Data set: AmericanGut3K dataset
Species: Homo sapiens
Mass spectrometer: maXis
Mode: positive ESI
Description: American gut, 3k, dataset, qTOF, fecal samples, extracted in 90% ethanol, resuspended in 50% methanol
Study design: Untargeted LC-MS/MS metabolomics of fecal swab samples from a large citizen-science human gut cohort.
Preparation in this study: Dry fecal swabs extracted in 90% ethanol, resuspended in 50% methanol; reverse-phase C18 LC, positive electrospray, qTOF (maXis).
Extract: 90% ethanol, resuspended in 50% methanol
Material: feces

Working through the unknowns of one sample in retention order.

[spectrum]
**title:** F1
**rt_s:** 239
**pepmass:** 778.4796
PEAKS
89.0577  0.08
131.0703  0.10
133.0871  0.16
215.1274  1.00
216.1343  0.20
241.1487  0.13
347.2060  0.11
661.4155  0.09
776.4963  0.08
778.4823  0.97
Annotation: C35H72NO17+; most likely C35H68O17 as [M+NH4]+. No structure assigned. A better scan would help confirm this.
Annotated peaks: 131.0703 = C6H11O3+; 215.1274 = C11H19O4+; 347.2060 = C17H31O7+; 661.4155 = C34H61O12+; 778.4823 = C35H72NO17+ precursor
Chance of each structure for C35H68O17 [M+NH4]+: O=C(O)CCCCCCCC(=O)OCCOCCOCCOCCOCCOCCOCCOCCOCCOCCOCCOCCOCCO (in silico) 19%; something else 81%

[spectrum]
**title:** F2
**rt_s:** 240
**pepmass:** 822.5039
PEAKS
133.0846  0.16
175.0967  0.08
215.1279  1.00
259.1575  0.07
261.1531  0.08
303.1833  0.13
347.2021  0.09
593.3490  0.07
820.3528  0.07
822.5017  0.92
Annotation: C37H76NO18+; most likely C37H72O18 as [M+NH4]+. No structure assigned. A better scan would help confirm this.
Annotated peaks: 175.0967 = C8H15O4+; 215.1279 = C11H19O4+; 303.1833 = C18H25NO3+•; 822.5017 = C37H76NO18+ precursor
Chance of each structure for C37H72O18 [M+NH4]+: O=C(O)CCCCCCCC(=O)OCCOCCOCCOCCOCCOCCOCCOCCOCCOCCOCCOCCOCCOCCO (in silico) 16%; something else 84%

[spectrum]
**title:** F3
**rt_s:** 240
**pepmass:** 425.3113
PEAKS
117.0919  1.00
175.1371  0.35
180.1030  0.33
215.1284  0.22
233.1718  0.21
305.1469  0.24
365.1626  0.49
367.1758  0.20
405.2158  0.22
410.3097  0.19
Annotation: Likely PPG (7), CC(O)COC(C)COC(C)COC(C)COC(C)COC(C)COC(C)CO (C21H44O8, [M+H]+).

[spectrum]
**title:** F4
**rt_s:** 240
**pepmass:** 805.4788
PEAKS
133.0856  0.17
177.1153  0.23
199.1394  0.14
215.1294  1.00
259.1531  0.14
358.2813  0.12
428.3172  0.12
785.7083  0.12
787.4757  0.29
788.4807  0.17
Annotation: Ion formula probably C37H73O18+. This ion alone may not settle the call.

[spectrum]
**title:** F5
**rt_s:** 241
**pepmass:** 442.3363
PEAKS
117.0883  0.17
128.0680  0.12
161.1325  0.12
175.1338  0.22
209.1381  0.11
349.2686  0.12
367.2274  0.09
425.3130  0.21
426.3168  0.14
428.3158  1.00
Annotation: Ion formula probably C21H48NO8+. A better scan would help confirm this.

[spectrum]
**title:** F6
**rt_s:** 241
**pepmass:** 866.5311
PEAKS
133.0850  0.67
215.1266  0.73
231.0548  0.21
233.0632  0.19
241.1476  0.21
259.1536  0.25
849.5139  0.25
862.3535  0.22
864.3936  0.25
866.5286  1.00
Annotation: The ion is C39H80NO19+. A better scan would help confirm this.

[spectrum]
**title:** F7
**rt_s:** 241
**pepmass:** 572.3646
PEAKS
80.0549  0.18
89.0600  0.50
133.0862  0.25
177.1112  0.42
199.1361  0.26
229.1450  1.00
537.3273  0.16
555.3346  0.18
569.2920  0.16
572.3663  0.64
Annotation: Ion formula probably C26H54NO12+. A better scan would help confirm this.

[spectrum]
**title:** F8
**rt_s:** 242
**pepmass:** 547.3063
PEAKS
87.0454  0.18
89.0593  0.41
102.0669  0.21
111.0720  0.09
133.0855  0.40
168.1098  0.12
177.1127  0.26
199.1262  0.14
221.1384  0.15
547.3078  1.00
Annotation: Ion formula probably C26H47N2O8S+. The call may need more than this one scan.
Annotated peaks: 89.0593 = C4H9O2+; 177.1127 = C8H17O4+; 199.1262 = C10H19N2S+; 221.1384 = C10H21O5+; 547.3078 = C26H47N2O8S+ precursor
Chance of each structure for C26H43NO8S [M+NH4]+: CC(CCC(=O)NCC(=O)O)C1CCC2C3C(O)CC4CC(OS(=O)(=O)O)CCC4(C)C3CCC12C 9%; glycochenodeoxycholic acid 7-sulfate, CC(CCC(=O)NCC(=O)O)C1CCC2C3C(OS(=O)(=O)O)CC4CC(O)CCC4(C)C3CCC12C 4%; something else 87%

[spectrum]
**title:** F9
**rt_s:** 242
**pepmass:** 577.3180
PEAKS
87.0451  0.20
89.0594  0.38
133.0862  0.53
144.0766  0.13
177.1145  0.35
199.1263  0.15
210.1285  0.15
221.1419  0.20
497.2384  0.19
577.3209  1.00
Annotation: By mass alone: 144.0766 C5H10N3O2+, 89.0594 C4H9O2+. Often a marker: 89.0594 (polyethylene glycol unit); isomers are possible.

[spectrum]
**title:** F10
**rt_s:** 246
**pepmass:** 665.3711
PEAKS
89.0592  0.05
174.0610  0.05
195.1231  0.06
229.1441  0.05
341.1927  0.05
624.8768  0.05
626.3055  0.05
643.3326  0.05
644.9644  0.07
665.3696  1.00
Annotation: Ion formula probably C30H58NaO14+. This ion alone may not settle the call.

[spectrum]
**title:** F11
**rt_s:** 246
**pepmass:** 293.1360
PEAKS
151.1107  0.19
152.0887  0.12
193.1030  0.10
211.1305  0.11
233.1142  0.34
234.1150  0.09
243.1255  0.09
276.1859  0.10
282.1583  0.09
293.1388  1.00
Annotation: Neutral losses: C2H4O2 to 233.1142.

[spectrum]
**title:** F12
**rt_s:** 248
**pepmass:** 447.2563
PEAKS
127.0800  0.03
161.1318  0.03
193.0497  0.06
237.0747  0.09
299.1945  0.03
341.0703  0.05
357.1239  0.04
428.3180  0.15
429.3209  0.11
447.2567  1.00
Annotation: By mass alone: 161.1318 C12H17+.

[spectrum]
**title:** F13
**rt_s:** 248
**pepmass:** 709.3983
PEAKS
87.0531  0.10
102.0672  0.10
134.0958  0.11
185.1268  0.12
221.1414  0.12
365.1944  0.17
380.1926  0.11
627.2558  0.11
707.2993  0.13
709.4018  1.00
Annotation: Ion formula probably C32H62NaO15+. This ion alone may not settle the call.

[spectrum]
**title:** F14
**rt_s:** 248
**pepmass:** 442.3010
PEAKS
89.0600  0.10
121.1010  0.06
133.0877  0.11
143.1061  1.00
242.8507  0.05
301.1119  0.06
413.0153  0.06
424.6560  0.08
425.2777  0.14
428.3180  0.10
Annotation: [M+NH4]+ of C20H40O9; best candidate, uncertain: CCCCCC(=O)OCCOCCOCCOCCOCCOCCOCCO. Class: Fatty Acyls. A better scan would help confirm this.
Annotated peaks: 89.0600 = C4H9O2+; 121.1010 = C9H13+; 143.1061 = C8H15O2+
Chance of each structure for C20H40O9 [M+NH4]+: CCCCCC(=O)OCCOCCOCCOCCOCCOCCOCCO 70%; something else 30%

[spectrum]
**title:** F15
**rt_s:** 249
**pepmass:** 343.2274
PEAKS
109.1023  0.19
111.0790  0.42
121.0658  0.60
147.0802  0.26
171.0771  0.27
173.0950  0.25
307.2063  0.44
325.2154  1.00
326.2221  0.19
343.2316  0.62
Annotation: Neutral losses: 2 H2O to 307.2063.

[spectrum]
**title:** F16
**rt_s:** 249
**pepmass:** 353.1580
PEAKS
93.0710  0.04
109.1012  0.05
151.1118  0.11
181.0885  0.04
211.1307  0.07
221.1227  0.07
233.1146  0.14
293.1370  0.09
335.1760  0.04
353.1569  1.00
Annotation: Ion formula probably C16H26NaO7+. A better scan would help confirm this.

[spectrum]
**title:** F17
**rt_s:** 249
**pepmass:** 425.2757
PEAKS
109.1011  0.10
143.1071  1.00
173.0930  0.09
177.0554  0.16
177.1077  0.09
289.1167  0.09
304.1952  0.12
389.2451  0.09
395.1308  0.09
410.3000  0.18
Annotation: Ion formula probably C20H41O9+. A better scan would help confirm this.
Annotated peaks: 109.1011 = C8H13+; 143.1071 = C8H15O2+; 177.0554 = C10H9O3+

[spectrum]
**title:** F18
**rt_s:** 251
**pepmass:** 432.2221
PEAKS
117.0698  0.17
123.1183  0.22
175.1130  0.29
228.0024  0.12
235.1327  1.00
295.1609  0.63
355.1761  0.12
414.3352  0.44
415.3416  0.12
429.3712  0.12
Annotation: Ion formula probably C20H34NO9+. A better scan would help confirm this.

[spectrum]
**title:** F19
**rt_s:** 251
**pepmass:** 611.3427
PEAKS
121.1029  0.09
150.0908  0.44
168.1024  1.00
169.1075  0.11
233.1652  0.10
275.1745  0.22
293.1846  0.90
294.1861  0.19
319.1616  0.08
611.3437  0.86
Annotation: Ion formula probably C33H47N4O7+. A better scan would help confirm this.
Annotated peaks: 150.0908 = C9H12NO+; 168.1024 = C9H14NO2+; 233.1652 = C14H21N2O+; 275.1745 = C16H23N2O2+; 319.1616 = C12H23N4O6+; 611.3437 = C33H47N4O7+ precursor

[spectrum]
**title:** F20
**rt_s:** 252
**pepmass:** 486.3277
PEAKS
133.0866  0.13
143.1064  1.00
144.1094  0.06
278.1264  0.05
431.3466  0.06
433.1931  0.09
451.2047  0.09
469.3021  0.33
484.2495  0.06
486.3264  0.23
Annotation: C22H48NO10+; most likely C22H44O10 as [M+NH4]+. No structure assigned. A better scan would help confirm this.
Annotated peaks: 143.1064 = C8H15O2+; 469.3021 = C22H45O10+; 486.3264 = C22H48NO10+ precursor
Chance of each structure for C22H44O10 [M+NH4]+: CCCCCC(=O)OCCOCCOCCOCCOCCOCCOCCOCCO 41%; something else 59%

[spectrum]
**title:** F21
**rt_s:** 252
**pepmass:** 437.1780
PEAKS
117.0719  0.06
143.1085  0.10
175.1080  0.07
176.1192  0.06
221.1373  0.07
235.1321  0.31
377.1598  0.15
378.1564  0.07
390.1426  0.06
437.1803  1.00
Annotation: No annotation.

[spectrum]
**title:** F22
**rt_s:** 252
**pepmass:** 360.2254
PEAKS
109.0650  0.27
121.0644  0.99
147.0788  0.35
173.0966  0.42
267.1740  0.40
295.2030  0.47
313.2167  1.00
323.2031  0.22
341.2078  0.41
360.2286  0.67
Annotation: By mass alone: 109.0650 C7H9O+.

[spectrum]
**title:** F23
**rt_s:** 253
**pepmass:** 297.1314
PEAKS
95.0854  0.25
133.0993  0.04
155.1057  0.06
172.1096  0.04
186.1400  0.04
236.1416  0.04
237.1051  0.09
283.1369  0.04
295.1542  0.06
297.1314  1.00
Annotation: The ion is C13H22NaO6+. A better scan would help confirm this.

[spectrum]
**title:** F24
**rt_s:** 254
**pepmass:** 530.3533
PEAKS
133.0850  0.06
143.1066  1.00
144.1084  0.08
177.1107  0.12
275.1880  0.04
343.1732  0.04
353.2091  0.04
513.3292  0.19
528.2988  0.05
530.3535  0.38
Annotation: C24H52NO11+; most likely C24H48O11 as [M+NH4]+. No structure assigned. Class: Fatty Acyls. A better scan would help confirm this.
Annotated peaks: 143.1066 = C8H15O2+; 530.3535 = C24H52NO11+ precursor
Chance of each structure for C24H48O11 [M+NH4]+: CCCCCC(=O)OCCOCCOCCOCCOCCOCCOCCOCCOCCO 39%; CCC(C)CC(=O)OCCOCCOCCOCCOCCOCCOCCOCCOCCO (in silico) 6%; something else 55%

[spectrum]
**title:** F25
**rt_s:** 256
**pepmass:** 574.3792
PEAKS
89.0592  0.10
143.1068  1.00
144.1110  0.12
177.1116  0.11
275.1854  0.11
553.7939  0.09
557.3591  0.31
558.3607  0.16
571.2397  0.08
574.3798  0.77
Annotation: The ion is C26H56NO12+. A better scan would help confirm this.
Annotated peaks: 89.0592 = C4H9O2+; 143.1068 = C8H15O2+; 177.1116 = C8H17O4+; 275.1854 = C14H27O5+; 574.3798 = C26H56NO12+ precursor

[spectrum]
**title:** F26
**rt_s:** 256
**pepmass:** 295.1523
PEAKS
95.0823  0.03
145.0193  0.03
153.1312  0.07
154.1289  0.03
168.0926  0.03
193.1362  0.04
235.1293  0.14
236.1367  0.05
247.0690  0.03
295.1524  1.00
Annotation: Ion formula probably C14H24NaO5+. A better scan would help confirm this.

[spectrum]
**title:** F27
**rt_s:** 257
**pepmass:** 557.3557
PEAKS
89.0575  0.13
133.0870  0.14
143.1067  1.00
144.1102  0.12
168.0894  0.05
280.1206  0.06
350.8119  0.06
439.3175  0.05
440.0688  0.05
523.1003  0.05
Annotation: C26H53O12+; most likely C26H52O12 as [M+H]+. No structure assigned. A better scan would help confirm this.
Annotated peaks: 143.1067 = C8H15O2+

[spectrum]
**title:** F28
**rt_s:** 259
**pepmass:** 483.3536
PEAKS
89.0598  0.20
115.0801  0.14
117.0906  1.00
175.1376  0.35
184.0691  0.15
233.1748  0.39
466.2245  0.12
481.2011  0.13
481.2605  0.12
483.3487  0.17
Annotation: Likely PPG (8), CC(O)COC(C)COC(C)COC(C)COC(C)COC(C)COC(C)COC(C)CO (C24H50O9, [M+H]+).

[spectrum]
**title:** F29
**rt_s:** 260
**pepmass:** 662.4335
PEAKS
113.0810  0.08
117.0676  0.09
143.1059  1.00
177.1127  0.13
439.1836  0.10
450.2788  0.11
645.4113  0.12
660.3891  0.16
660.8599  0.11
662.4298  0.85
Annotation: The ion is C30H64NO14+. A better scan would help confirm this.
Annotated peaks: 143.1059 = C8H15O2+; 177.1127 = C8H17O4+; 662.4298 = C30H64NO14+ precursor

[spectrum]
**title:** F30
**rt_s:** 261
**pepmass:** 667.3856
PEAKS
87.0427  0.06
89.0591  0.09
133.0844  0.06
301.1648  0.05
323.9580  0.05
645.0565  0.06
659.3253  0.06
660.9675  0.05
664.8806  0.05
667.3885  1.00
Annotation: Ion formula probably C30H60NaO14+. This ion alone may not settle the call.

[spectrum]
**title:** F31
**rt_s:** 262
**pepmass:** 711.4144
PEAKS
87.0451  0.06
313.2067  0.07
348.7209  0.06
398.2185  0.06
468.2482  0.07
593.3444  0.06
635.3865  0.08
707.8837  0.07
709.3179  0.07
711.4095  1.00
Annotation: Ion formula probably C32H64NaO15+. This ion alone may not settle the call.

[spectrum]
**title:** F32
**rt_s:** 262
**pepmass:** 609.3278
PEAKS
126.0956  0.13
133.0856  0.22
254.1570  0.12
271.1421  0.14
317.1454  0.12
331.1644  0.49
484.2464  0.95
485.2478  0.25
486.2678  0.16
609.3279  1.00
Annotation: C33H45N4O7+; most likely C33H44N4O7 as [M+H]+. No structure assigned. A better scan would help confirm this.
Annotated peaks: 271.1421 = C13H21NO5+•; 317.1454 = C12H21N4O6+; 331.1644 = C18H23N2O4+; 484.2464 = C31H34NO4+; 609.3279 = C33H45N4O7+ precursor

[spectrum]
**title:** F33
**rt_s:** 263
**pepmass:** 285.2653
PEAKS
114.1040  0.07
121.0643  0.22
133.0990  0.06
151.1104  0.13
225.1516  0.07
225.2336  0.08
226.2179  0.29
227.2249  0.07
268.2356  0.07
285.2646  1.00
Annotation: Ion formula probably C15H33N4O+.

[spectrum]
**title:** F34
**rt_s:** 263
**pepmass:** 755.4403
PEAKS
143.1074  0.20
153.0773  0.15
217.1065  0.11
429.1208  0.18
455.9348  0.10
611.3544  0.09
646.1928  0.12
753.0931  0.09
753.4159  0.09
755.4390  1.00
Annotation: Ion formula probably C34H68NaO16+. This ion alone may not settle the call.
